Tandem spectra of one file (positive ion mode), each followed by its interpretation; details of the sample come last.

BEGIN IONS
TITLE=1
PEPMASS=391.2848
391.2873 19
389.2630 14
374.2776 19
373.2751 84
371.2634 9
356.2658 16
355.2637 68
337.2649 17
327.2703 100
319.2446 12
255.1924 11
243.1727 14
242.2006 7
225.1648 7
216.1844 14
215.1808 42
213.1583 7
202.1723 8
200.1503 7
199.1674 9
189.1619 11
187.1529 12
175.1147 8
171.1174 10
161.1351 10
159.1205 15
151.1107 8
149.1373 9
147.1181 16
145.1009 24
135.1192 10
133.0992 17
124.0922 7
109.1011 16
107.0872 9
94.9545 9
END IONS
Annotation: Composition C24H39O4+; not identified further. This scan alone may not settle the call. Retention 4.8 min.

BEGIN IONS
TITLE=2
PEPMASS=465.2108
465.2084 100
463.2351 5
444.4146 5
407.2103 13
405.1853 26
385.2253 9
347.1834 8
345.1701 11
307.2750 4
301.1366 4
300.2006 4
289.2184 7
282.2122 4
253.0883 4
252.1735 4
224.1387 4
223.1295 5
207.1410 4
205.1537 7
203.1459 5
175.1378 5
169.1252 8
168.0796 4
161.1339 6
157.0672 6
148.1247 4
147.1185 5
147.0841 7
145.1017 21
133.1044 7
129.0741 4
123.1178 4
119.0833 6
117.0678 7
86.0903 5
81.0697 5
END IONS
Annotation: Ion formula probably C22H34NaO9+. This scan alone may not settle the call. Retention 4.8 min.

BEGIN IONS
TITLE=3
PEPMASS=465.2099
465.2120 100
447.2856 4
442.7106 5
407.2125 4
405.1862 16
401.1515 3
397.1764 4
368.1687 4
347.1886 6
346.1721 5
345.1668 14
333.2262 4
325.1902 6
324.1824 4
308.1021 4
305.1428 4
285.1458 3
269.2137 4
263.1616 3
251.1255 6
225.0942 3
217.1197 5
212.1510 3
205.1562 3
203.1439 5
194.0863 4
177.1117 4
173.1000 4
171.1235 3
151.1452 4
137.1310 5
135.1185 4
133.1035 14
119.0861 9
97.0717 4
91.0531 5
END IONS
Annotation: Ion formula probably C22H34NaO9+. Retention 4.8 min.

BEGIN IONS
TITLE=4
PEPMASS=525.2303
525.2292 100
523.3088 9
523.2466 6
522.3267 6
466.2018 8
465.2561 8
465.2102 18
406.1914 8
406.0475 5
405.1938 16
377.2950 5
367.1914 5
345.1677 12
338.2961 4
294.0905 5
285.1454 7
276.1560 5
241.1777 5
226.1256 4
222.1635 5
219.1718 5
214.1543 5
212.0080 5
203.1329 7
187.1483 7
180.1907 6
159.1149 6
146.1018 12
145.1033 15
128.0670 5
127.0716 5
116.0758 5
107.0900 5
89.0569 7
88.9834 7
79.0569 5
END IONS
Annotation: Ion formula probably C24H38NaO11+. This scan alone may not settle the call. Retention 4.8 min.

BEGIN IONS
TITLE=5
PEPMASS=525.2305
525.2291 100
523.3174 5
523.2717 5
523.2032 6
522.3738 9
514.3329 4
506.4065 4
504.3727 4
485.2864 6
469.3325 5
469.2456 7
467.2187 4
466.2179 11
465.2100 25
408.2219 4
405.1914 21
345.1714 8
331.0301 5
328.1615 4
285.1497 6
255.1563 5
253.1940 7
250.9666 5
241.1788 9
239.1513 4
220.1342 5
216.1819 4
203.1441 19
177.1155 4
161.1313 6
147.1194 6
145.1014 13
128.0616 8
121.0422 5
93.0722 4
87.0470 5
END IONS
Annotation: Ion formula probably C24H38NaO11+. Retention 4.8 min.

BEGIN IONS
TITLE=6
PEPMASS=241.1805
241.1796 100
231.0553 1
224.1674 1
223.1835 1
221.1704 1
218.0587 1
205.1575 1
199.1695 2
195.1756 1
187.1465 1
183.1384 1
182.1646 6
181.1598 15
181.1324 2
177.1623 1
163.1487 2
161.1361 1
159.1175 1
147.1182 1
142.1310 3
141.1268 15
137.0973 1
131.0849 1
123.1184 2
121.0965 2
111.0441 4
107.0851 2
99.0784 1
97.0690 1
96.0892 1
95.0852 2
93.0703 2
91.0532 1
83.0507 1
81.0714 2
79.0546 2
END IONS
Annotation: C14H25O3+; most likely C14H24O3 as [M+H]+. No structure assigned. Estimated probability 0.83. Retention 4.8 min.
Candidates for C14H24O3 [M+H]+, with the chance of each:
- CCCCCCCCC(=O)CC1CCC(=O)O1 (in silico): 19%
- something else: 81%

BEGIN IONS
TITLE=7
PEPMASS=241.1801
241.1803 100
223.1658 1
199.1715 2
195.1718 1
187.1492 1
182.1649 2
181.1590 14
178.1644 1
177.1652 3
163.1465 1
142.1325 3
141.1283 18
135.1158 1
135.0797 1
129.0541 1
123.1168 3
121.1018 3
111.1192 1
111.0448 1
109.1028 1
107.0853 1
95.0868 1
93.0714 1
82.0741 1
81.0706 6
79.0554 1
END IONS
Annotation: C14H25O3+; most likely C14H24O3 as [M+H]+. No structure assigned. Estimated probability 0.86. Retention 4.8 min.
Candidates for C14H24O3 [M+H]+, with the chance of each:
- CCCCCCCCC(=O)CC1CCC(=O)O1 (in silico): 19%
- something else: 81%

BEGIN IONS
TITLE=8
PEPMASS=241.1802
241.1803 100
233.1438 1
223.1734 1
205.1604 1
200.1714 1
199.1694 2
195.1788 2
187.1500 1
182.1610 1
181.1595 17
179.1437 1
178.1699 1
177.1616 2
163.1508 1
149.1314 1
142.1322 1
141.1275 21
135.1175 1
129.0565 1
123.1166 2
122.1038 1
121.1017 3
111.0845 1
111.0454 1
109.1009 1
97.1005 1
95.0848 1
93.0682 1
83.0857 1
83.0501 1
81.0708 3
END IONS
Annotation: C14H25O3+; most likely C14H24O3 as [M+H]+. No structure assigned. Estimated probability 0.85. Retention 4.9 min.
Candidates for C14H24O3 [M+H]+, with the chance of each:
- CCCCCCCCC(=O)CC1CCC(=O)O1 (in silico): 19%
- something else: 81%

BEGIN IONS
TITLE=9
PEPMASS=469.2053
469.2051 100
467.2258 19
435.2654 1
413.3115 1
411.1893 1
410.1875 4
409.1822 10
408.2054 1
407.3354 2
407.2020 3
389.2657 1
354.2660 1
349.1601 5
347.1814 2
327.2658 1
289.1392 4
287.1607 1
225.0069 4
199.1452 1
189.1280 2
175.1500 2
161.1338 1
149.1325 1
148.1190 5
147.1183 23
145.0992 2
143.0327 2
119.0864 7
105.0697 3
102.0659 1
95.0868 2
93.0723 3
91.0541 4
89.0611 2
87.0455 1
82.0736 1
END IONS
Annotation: Ion formula probably C21H34NaO10+. This scan alone may not settle the call. Retention 4.9 min.

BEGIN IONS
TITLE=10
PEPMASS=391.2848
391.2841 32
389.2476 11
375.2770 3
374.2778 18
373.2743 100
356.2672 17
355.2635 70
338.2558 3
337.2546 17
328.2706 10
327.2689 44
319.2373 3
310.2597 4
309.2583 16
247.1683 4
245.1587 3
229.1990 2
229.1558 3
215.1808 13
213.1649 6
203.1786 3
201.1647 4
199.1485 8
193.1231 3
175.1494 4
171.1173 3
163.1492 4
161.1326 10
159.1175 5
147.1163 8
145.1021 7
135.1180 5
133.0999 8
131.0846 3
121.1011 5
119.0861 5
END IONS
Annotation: Tentatively 12-Ketolithocholic acid, CC(CCC(=O)O)C1CCC2C3CCC4CC(O)CCC4(C)C3CC(=O)C12C (C24H38O4, [M+H]+). Class: Steroids and steroid derivatives. Estimated probability 0.59. Retention 4.9 min.
Candidates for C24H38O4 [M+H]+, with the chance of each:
- 12-Ketolithocholic acid, CC(CCC(=O)O)C1CCC2C3CCC4CC(O)CCC4(C)C3CC(=O)C12C: 59%
- CC(CCC(=O)O)C1CCC2C3CCC4CCCCC4(C)C3C(=O)C(O)C12C: 7%
- 3beta-Hydroxy-11-oxo-5beta-cholan-24-oic Acid, CC(CCC(=O)O)C1CCC2C3CCC4CC(O)CCC4(C)C3C(=O)CC12C: 4%
- 3a,7k-chenodeoxy-cholic-acid, CC(CCC(=O)O)C1CCC2C3C(=O)CC4CC(O)CCC4(C)C3CCC12C: 4%
- 7beta-Hydroxy-12-oxo-5beta-cholan-24-oic Acid, CC(CCC(=O)O)C1CCC2C3C(O)CC4CCCCC4(C)C3CC(=O)C12C: 4%
- something else: 22%

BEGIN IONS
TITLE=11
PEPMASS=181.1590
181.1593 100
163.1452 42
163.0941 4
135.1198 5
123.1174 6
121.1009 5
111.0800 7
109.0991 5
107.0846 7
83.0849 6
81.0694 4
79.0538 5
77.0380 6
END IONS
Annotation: Composition C12H21O+; not identified further. This scan alone may not settle the call. Retention 4.9 min.

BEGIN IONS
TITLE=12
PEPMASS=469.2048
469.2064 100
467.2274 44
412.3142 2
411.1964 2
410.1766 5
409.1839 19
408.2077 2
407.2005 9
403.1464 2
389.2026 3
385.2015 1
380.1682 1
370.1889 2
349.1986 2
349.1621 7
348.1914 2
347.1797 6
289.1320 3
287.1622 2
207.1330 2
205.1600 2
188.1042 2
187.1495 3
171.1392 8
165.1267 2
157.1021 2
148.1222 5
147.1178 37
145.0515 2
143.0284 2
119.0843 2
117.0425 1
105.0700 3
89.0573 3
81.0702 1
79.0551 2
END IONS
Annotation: Ion formula probably C21H34NaO10+. This scan alone may not settle the call. Estimated probability 0.81. Retention 4.9 min.

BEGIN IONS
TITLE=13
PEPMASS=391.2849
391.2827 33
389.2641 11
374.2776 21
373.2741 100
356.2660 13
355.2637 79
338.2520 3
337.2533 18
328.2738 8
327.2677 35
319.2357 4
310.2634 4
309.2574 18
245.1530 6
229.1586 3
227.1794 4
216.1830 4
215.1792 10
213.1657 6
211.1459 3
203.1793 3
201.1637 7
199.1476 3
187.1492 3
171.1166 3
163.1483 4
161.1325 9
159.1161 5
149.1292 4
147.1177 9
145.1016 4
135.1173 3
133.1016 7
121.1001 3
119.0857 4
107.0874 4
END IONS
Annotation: Tentatively 12-Ketolithocholic acid, CC(CCC(=O)O)C1CCC2C3CCC4CC(O)CCC4(C)C3CC(=O)C12C (C24H38O4, [M+H]+). Class: Steroids and steroid derivatives. Estimated probability 0.58. Retention 4.9 min.
Candidates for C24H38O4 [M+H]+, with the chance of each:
- 12-Ketolithocholic acid, CC(CCC(=O)O)C1CCC2C3CCC4CC(O)CCC4(C)C3CC(=O)C12C: 58%
- CC(CCC(=O)O)C1CCC2C3CCC4CCCCC4(C)C3C(=O)C(O)C12C: 7%
- 3beta-Hydroxy-11-oxo-5beta-cholan-24-oic Acid, CC(CCC(=O)O)C1CCC2C3CCC4CC(O)CCC4(C)C3C(=O)CC12C: 4%
- 3a,7k-chenodeoxy-cholic-acid, CC(CCC(=O)O)C1CCC2C3C(=O)CC4CC(O)CCC4(C)C3CCC12C: 4%
- 7beta-Hydroxy-12-oxo-5beta-cholan-24-oic Acid, CC(CCC(=O)O)C1CCC2C3C(O)CC4CCCCC4(C)C3CC(=O)C12C: 4%
- something else: 23%

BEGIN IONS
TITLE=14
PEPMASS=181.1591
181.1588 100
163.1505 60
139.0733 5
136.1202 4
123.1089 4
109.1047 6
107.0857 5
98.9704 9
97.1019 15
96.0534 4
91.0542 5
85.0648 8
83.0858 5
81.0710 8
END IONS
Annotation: Composition C12H21O+; not identified further. Possibly formed in the source. Retention 4.9 min.

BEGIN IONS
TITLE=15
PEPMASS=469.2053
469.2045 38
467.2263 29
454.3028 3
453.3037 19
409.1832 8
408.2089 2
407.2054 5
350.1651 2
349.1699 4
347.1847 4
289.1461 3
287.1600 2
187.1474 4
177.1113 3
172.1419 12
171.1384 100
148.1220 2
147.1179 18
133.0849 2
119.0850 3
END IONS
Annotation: Ion formula probably C21H34NaO10+. This scan alone may not settle the call. Estimated probability 0.82. Retention 4.9 min.

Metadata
Source: Homo sapiens
Mass spectrometer: maXis impact HD
Extract: 90% ethanol-water
Material: stool (fecal swab)
Method: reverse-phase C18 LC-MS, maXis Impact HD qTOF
Title: American Gut Phase 1 - Metabolomics
Keywords: human, stool, fecal, metabolome
MassIVE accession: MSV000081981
